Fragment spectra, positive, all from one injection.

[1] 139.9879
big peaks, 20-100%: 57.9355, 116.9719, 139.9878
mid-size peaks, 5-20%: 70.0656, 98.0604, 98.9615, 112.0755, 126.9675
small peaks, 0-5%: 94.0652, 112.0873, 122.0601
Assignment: No confident formula. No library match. Eluted at 9.2 min.

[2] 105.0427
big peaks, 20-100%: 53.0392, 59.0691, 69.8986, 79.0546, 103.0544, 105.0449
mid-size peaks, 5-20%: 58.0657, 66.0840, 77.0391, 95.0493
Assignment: No confident formula. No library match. Eluted at 9.2 min.

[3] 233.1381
big peaks, 20-100%: 87.0444 [C4H7O2+]
mid-size peaks, 5-20%: 62.9824, 69.0340 [C4H5O+], 79.0543 [C6H7+], 91.0544 [C7H7+], 105.0546 [C4H9O3+], 164.9195, 215.0882
small peaks, 0-5%: 56.0821, 57.0705, 81.0703 [C6H9+], 93.0702 [C7H9+], 131.0859, 142.1645, 163.0168, 169.1007, 185.8528, 191.1542
Assignment: C11H21O5+; most likely C11H20O5 as [M+H]+. No structure assigned. Eluted at 9.2 min.
Structure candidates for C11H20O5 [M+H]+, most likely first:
  10% CC(O)CC(=O)OC(C)CC(=O)OC(C)C (in silico)
  90% something else

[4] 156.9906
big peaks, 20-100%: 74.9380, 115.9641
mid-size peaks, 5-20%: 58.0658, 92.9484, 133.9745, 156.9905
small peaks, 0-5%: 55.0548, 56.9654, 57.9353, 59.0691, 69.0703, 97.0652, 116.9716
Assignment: Likely inorganic or metal-containing ion. Eluted at 9.3 min.

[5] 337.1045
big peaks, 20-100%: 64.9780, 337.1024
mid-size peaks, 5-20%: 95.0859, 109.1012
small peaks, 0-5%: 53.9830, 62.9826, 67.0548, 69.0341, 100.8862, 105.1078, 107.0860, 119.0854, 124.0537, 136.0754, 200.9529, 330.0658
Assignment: Fragments with one fitting formula: 136.0754 C8H10NO+, 119.0854 C9H11+, 109.1012 C8H13+, 107.0860 C8H11+, 95.0859 C7H11+. No confident formula. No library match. Eluted at 9.3 min.

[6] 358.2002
big peaks, 20-100%: 135.0803 [C9H11O+], 161.0959 [C11H13O+], 191.1065 [C12H15O2+ (piece *C(C)(C)c1ccc(OCC2CO2)cc1)]
mid-size peaks, 5-20%: 103.0394 [C4H7O3+], 107.0490 [C7H7O+]
small peaks, 0-5%: 113.1425, 196.0606 [C9H10NO4+], 335.7738
Assignment: [M+NH4]+ of C21H24O4, probably Bisphenol A diglycidyl ether, CC(C)(c1ccc(OCC2CO2)cc1)c1ccc(OCC2CO2)cc1. Eluted at 9.3 min.
Structure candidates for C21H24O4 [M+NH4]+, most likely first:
  87% Bisphenol A diglycidyl ether, CC(C)(c1ccc(OCC2CO2)cc1)c1ccc(OCC2CO2)cc1
  13% something else

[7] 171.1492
big peaks, 20-100%: 72.0449 [C3H6NO+ (C6H13N lost)], 83.0859 [C6H11+ (C3H8N2O lost)], 89.0713 [C3H9N2O+ (C6H10 lost)], 171.1488 [precursor]
mid-size peaks, 5-20%: 55.0549 [C4H7+], 69.0702 [C5H9+], 69.9748, 84.0448 [C4H6NO+ (C5H13N lost)], 88.9529, 130.0496
small peaks, 0-5%: 93.0701 [C7H9+ (C2H10N2O lost)], 94.0608, 106.9635, 107.0856 [C8H11+ (CH8N2O lost)], 125.0960
Assignment: Tentatively 3-Cyclohexyl-1,1-dimethylurea, CN(C)C(=O)NC1CCCCC1 (C9H18N2O, [M+H]+). Eluted at 9.3 min.
Structure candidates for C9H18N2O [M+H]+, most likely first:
  55% 3-Cyclohexyl-1,1-dimethylurea, CN(C)C(=O)NC1CCCCC1
  45% something else

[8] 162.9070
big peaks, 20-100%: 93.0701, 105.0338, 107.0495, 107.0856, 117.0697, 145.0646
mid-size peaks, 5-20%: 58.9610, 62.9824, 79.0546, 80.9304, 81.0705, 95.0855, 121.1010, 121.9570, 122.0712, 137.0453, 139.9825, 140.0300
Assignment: No confident formula. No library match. Eluted at 9.3 min.

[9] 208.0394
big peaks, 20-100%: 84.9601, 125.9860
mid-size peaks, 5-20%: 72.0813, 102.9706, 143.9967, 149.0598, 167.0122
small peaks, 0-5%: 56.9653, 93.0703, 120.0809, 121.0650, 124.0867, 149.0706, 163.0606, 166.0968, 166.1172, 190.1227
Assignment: Likely inorganic or metal-containing ion. Eluted at 9.3 min.

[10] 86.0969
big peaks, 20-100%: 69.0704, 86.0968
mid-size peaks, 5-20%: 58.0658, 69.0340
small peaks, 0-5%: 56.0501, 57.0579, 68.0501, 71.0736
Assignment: Mass differences fit NH3 to 69.0704, C2H4 to 58.0658. No confident formula. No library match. Eluted at 9.3 min.

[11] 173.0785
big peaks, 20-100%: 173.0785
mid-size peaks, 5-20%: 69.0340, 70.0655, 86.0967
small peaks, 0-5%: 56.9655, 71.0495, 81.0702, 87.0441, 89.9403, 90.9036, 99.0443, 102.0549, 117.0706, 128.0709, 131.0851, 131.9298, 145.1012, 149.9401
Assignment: Fragments with one fitting formula: 128.0709 C6H10NO2+, 102.0549 C4H8NO2+, 99.0443 C5H7O2+, 70.0655 C4H8N+. Commonly read as 70.0655 (proline immonium), though other structures fit. No confident formula. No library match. Eluted at 9.3 min.

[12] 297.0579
big peaks, 20-100%: 59.9909 [CH2NS+], 88.0219 [C3H6NS+], 116.0529 [C5H10NS+], 148.0246
mid-size peaks, 5-20%: 72.0812 [C4H10N+]
small peaks, 0-5%: 57.0705, 67.0547 [C5H7+], 79.0547, 81.0704 [C6H9+], 95.0856 [C7H11+], 256.2624, 279.2321
Assignment: Best ion formula, uncertain: C9H17N2O5S2+. This scan alone may not settle the call. Eluted at 9.3 min.

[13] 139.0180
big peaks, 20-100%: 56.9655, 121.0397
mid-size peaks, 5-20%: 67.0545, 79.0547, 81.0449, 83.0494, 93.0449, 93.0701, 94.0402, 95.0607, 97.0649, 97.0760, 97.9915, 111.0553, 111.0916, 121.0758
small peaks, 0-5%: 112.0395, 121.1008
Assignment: No confident formula. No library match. Eluted at 9.3 min.

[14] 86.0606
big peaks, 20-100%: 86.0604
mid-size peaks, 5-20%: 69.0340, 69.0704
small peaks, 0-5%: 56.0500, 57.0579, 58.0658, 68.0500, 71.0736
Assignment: Mass differences fit NH3 to 69.0340, H2O to 68.0500, CO to 58.0658. No confident formula. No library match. Eluted at 9.4 min.

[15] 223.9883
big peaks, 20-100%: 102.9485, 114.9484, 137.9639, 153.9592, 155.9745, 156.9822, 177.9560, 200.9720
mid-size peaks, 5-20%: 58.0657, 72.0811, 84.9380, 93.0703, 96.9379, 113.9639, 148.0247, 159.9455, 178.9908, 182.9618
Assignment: Likely inorganic or metal-containing ion. Eluted at 9.4 min.

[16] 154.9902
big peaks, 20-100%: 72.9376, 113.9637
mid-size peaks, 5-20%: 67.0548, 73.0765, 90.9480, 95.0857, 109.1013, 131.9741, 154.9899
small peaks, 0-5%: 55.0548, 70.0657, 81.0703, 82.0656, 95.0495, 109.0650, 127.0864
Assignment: Likely inorganic or metal-containing ion. Eluted at 9.4 min.

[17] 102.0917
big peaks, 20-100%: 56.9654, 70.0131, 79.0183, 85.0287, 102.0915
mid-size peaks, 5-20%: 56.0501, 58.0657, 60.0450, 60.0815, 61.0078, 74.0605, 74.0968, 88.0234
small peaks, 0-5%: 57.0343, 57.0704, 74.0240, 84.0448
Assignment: Best ion formula, uncertain: C5H12NO+. Much of the strong signal is not assigned to this ion. Eluted at 9.4 min.

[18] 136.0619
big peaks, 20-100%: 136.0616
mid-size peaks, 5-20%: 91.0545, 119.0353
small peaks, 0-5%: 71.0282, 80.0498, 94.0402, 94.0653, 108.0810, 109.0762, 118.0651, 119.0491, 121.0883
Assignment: The ion is C5H6N5+. Eluted at 9.4 min.

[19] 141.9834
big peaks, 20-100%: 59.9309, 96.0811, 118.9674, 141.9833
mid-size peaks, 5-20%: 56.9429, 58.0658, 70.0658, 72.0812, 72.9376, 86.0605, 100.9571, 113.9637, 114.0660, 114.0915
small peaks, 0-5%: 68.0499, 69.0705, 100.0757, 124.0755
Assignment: No confident formula. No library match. Eluted at 9.4 min.

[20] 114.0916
big peaks, 20-100%: 114.0914 [precursor]
mid-size peaks, 5-20%: 68.0500 [C4H6N+ (C2H6O lost)], 69.0704 [C5H9+ (CH3NO lost)], 79.0547 [C6H7+ (H2O + NH3 lost)], 86.0716, 96.0810 [C6H10N+ (H2O lost)]
small peaks, 0-5%: 70.0656 [C4H8N+ (C2H4O lost)], 71.0325, 72.0449 [C3H6NO+ (C3H6 lost)], 72.0812 [C4H10N+ (C2H2O lost)], 72.9376, 86.0605 [C4H8NO+ (C2H4 lost)], 86.0967 [C5H12N+ (CO lost)], 90.9480, 91.0008, 97.0115, 97.0650 [C6H9O+ (NH3 lost)], 104.0821
Assignment: Tentatively Caprolactam, OC1=NCCCCC1 (C6H11NO, [M+H]+). Eluted at 9.5 min.
Structure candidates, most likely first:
  67% Caprolactam, OC1=NCCCCC1 as [M+H]+
  4% Aminocaproic acid, NCCCCCC(=O)O as [M+H-H2O]+
  29% something else

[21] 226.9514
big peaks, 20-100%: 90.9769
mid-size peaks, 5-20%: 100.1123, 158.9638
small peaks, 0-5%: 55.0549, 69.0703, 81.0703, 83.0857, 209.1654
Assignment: Likely salt cluster ion: C3H3O6Na4+. Eluted at 9.5 min.

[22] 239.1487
big peaks, 20-100%: 81.0704 [C6H9+], 89.0600 [C4H9O2+], 90.9768, 133.0859 [C6H13O3+], 174.9004, 192.9111
mid-size peaks, 5-20%: 55.0549 [C4H7+], 56.9654, 57.0704 [C4H9+], 67.0547 [C5H7+], 69.0703 [C5H9+], 93.0703 [C7H9+], 95.0859 [C7H11+], 109.1012 [C8H13+], 156.8902, 197.9174, 210.9217, 215.9271
Assignment: [M+H]+ of C10H22O6; probably pentaethylene glycol, OCCOCCOCCOCCOCCO or a near isomer. Eluted at 9.5 min.
Structure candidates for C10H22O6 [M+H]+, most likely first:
  42% pentaethylene glycol, OCCOCCOCCOCCOCCO
  58% something else

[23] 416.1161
big peaks, 20-100%: 338.0854 [C13H17NNaO8+ (C2H6O3 lost)], 356.0951 [C13H19NNaO9+ (C2H4O2 lost)], 398.1049 [C15H21NNaO10+ (H2O lost)], 416.1152 [precursor]
mid-size peaks, 5-20%: 73.0287 [C3H5O2+], 249.9981, 295.0792 [C12H16NaO7+]
small peaks, 0-5%: 60.0374, 61.0881, 65.0742, 242.8592, 290.8399, 294.0963 [C14H16NO6+], 300.2810, 351.0652
Assignment: C15H23NNaO11+; most likely C15H23NO11 as [M+Na]+. No structure assigned. Eluted at 9.5 min.
Structure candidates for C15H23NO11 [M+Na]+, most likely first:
  13% CC(=O)NC1C(O)CC(O)(C(=O)O)OC1C(OC(C)=O)C(O)COC(C)=O
  8% CC(=O)NC1C(O)CC(O)(C(=O)O)OC1C(O)C(COC(C)=O)OC(C)=O
  4% CC(=O)NC(C(O)CC(=O)C(=O)O)C(O)C(OC(C)=O)C(O)COC(C)=O
  3% CC(=O)NC1C(OC(C)=O)CC(O)(C(=O)O)OC1C(O)C(O)COC(C)=O (in silico)
  72% something else

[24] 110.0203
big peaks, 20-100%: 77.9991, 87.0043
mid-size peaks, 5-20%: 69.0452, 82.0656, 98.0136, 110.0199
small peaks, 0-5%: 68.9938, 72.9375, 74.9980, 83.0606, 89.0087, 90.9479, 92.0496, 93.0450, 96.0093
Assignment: No confident formula. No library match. Eluted at 9.5 min.

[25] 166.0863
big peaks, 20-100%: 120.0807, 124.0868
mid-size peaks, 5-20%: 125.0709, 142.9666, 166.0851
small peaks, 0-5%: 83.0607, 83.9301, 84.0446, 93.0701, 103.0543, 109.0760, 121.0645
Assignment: The ion is C9H12NO2+. Eluted at 9.5 min.

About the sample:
Instrument: Q Exactive Plus
Study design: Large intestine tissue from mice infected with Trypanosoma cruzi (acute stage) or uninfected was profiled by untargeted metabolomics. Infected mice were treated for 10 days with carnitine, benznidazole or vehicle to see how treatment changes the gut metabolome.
Run type: blank
Method: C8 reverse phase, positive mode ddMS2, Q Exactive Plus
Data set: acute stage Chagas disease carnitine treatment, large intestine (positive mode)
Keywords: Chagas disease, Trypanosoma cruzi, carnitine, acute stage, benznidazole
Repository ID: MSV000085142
